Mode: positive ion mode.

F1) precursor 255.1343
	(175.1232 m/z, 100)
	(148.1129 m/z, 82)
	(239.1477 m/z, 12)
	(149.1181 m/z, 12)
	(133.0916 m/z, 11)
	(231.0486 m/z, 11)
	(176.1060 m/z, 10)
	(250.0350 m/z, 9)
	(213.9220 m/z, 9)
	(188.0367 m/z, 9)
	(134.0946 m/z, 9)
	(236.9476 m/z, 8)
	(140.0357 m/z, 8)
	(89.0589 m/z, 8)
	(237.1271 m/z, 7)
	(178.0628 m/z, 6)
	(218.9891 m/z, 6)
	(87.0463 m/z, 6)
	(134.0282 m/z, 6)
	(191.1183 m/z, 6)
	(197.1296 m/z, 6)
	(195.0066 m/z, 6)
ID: [M+H]+ of C12H18N2O4; a weak lead is pyrraline, NC(CCCCn1c(C=O)ccc1CO)C(=O)O or something close to it. RT = 1.4 min.
Annotated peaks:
  197.1296 C10H17N2O2+ loss of C2H2O2
  191.1183 C11H15N2O+ loss of CH2O2 + H2O
  175.1232 C11H15N2+ loss of CH4O4
  148.1129 C10H14N+
  89.0589 C4H9O2+
Ranked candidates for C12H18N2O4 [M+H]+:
  pyrraline, NC(CCCCn1c(C=O)ccc1CO)C(=O)O: 45%
  something else: 55%

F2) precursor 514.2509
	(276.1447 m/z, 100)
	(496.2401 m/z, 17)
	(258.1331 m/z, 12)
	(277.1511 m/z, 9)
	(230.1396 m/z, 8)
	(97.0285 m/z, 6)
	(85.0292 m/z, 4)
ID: Neutral losses: H2O to 496.2401. Small ions: 97.0285 C5H5O2+. RT = 1.4 min

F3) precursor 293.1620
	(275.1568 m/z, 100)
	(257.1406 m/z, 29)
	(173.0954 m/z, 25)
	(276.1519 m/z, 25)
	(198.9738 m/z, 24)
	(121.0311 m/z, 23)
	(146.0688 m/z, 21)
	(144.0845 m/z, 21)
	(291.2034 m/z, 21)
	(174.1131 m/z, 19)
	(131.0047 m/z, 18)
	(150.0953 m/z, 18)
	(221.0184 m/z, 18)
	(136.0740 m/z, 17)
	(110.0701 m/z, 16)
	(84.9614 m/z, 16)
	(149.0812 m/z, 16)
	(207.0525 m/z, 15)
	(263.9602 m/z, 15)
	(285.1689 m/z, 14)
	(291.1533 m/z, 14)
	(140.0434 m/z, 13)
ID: Neutral losses: 2 H2O to 257.1406. Small ions: 174.1131 C8H16NO3+. RT = 1.4 min

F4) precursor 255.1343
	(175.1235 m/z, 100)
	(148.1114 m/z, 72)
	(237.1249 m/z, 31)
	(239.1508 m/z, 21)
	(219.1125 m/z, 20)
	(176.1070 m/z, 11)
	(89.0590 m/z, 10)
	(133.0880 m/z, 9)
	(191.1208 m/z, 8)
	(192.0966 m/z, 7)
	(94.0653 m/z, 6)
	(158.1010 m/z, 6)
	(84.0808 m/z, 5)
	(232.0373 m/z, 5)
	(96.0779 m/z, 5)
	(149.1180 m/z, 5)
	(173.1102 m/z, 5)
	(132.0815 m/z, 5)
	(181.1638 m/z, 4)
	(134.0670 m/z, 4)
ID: [M+H]+ of C12H18N2O4; a weak lead is pyrraline, NC(CCCCn1c(C=O)ccc1CO)C(=O)O or something close to it. A better scan would help confirm this. RT = 1.5 min.
Annotated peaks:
  219.1125 C12H15N2O2+ loss of 2 H2O
  176.1070 C11H14NO+ loss of CH5NO3
  175.1235 C11H15N2+ loss of CH4O4
  148.1114 C10H14N+
  132.0815 C9H10N+
  94.0653 C6H8N+
  89.0590 C4H9O2+
  84.0808 C5H10N+
Ranked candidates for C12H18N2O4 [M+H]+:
  pyrraline, NC(CCCCn1c(C=O)ccc1CO)C(=O)O: 36%
  something else: 64%

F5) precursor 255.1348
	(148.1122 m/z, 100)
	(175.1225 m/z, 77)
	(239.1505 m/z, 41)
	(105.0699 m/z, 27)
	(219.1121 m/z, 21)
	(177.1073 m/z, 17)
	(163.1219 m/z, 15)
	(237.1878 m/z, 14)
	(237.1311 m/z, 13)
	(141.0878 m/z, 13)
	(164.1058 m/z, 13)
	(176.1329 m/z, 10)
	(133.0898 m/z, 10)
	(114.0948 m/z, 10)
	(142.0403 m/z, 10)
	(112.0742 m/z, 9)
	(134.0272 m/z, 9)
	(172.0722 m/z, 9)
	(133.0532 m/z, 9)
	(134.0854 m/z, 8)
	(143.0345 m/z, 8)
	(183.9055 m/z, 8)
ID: Best ion formula, uncertain: C12H19N2O4+. RT = 1.5 min.
Annotated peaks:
  219.1121 C12H15N2O2+ loss of 2 H2O
  175.1225 C11H15N2+ loss of CH4O4
  148.1122 C10H14N+
  143.0345 C6H7O4+
  105.0699 C8H9+
Ranked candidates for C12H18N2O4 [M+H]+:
  pyrraline, NC(CCCCn1c(C=O)ccc1CO)C(=O)O: 11%
  something else: 89%

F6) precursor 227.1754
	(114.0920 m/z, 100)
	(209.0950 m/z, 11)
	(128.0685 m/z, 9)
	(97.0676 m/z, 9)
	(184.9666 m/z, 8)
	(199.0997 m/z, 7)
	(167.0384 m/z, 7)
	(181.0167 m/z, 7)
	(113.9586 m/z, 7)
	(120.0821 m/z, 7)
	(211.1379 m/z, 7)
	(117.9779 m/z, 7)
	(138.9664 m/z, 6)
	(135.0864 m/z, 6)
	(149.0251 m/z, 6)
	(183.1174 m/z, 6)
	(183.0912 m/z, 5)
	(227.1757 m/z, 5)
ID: Best ion formula, uncertain: C12H23N2O2+. RT = 1.5 min.
Annotated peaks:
  227.1757 C12H23N2O2+ precursor
  114.0920 C6H12NO+

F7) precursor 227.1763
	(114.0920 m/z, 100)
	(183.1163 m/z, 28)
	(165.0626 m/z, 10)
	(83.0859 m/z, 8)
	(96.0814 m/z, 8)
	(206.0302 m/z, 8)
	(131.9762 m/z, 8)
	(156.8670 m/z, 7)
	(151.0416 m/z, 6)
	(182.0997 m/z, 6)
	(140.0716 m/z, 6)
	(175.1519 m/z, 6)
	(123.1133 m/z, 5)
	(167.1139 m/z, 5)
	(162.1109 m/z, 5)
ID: Best ion formula, uncertain: C12H23N2O2+. RT = 1.5 min.
Annotated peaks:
  140.0716 C7H10NO2+ loss of C5H13N
  114.0920 C6H12NO+
  96.0814 C6H10N+
  83.0859 C6H11+

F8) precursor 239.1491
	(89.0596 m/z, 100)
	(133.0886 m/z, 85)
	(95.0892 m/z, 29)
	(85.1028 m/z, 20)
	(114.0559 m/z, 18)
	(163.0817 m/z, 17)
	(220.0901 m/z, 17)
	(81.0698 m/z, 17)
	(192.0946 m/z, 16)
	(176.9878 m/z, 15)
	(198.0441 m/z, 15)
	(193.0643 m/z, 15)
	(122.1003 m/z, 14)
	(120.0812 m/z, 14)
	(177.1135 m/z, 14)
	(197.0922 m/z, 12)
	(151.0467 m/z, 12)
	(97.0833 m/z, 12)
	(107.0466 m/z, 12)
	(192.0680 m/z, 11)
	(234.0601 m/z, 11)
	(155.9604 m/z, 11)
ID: Small ions: 120.0812 C8H10N+, 114.0559 C5H8NO2+, 89.0596 C4H9O2+. Often a marker: 89.0596 (polyethylene glycol unit); isomers are possible. RT = 1.5 min

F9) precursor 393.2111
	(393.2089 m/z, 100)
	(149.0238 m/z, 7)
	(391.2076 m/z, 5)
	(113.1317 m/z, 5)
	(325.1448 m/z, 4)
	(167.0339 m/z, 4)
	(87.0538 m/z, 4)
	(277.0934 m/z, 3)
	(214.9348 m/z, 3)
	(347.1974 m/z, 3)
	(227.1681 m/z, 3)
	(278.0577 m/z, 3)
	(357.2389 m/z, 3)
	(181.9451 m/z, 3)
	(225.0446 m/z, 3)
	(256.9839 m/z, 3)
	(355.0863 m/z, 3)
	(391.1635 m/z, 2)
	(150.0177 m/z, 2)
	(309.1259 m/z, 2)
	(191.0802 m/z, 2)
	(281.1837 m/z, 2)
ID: Best ion formula, uncertain: C16H34NaO9+. This ion alone may not settle the call. RT = 1.6 min

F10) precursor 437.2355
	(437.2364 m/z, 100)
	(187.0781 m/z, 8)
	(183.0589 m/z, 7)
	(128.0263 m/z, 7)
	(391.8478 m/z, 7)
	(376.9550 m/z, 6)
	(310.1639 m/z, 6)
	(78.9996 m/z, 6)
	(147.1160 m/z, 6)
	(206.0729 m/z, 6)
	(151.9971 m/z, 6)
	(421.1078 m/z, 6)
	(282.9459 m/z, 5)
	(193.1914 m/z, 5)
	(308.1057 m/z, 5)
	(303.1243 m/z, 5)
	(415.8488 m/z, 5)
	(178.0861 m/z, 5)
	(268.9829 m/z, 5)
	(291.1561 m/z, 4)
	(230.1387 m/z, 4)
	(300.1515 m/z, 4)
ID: Best ion formula, uncertain: C18H38NaO10+. This ion alone may not settle the call. RT = 1.6 min

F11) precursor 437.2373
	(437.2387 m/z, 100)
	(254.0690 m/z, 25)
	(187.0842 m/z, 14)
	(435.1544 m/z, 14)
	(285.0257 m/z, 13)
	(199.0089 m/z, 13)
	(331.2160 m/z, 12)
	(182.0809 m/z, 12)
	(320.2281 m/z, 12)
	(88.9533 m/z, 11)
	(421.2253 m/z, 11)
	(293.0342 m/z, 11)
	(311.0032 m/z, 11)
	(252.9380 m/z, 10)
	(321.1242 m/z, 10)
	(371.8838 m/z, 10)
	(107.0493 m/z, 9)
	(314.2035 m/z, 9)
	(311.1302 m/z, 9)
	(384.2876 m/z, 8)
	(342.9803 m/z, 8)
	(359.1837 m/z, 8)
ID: Best ion formula, uncertain: C18H38NaO10+. This ion alone may not settle the call. Much of the strong signal is not assigned to this ion. RT = 1.7 min

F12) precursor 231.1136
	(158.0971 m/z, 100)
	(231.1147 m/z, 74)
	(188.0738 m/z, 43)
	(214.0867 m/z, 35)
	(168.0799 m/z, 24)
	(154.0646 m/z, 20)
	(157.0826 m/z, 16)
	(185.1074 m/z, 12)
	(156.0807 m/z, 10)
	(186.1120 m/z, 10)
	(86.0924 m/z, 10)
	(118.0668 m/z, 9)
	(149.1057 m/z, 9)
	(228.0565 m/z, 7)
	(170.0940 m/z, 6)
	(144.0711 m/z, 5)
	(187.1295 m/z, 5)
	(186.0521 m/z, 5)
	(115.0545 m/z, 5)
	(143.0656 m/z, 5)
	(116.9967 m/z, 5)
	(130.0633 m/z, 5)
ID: Neutral losses: NH3 to 214.0867, CH2O2 to 185.1074. Small ions: 158.0971 C11H12N+, 156.0807 C11H10N+, 115.0545 C9H7+. RT = 1.7 min

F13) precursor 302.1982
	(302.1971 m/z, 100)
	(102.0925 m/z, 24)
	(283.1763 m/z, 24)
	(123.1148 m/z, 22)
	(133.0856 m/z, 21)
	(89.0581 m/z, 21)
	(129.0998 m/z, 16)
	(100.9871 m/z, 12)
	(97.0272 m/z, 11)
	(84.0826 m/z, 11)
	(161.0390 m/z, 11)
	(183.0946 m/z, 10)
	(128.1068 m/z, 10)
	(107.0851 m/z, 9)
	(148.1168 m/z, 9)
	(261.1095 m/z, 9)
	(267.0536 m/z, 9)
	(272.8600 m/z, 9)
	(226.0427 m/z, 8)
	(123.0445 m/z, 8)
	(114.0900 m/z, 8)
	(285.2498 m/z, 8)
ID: Best ion formula, uncertain: C15H28NO5+. A better scan would help confirm this. RT = 1.7 min

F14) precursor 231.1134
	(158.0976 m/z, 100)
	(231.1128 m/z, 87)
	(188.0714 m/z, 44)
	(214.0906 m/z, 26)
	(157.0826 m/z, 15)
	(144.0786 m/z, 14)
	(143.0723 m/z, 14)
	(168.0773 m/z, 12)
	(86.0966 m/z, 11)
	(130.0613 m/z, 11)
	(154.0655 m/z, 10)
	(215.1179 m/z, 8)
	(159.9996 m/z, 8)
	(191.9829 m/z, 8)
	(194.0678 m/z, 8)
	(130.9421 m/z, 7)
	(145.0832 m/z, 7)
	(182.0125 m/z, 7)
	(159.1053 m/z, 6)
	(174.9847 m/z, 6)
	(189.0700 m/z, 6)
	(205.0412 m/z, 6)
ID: Ion formula C13H15N2O2+; adduct and structure open. RT = 1.7 min

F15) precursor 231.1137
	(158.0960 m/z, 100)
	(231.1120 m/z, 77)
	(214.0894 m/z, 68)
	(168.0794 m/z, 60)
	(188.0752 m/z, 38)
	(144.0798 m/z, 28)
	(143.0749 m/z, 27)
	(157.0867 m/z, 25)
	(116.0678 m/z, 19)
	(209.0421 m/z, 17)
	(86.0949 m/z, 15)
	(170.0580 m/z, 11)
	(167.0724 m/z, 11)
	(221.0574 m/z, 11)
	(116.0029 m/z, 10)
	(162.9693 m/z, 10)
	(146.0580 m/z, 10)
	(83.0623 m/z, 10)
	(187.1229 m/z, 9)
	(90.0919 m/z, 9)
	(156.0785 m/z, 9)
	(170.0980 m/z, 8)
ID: [M+H]+ of C13H14N2O2; a weak lead is Tetrahydroharman-3-carboxylic acid, CC1NC(C(=O)O)Cc2c1[nH]c1ccccc21 or something close to it. RT = 1.7 min

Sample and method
Sample origin: Homo sapiens
Instrument: maXis
Material: feces (swab extract)
Extract: 90% ethanol
Data set: AMG 500 09202016
Tags: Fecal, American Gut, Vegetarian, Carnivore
